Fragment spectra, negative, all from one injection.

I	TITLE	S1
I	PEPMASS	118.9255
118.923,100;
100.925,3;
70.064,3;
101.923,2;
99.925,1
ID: Likely inorganic or metal-containing ion. Retention 4.7 min. Collision energy 21.5.

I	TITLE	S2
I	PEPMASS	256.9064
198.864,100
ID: Likely inorganic or metal-containing ion. This scan alone may not settle the call. Retention 4.7 min. Collision energy 21.5.

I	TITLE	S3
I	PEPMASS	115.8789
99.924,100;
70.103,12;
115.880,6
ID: Likely inorganic or metal-containing ion. This scan alone may not settle the call. The spectrum may be mixed. Retention 4.7 min. Collision energy 21.5.

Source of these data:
Organism or sample type: Solanum lycopersicum
Instrument: Thermo Q Exactive Plus Orbitrap
Study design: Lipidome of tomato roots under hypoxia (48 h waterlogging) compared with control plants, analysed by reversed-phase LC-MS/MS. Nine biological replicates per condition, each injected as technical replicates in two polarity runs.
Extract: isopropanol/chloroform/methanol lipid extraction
Strain: Moneymaker
Method: C30 reversed phase, negative mode
Material: roots
Treatment: control (no waterlogging)
Study: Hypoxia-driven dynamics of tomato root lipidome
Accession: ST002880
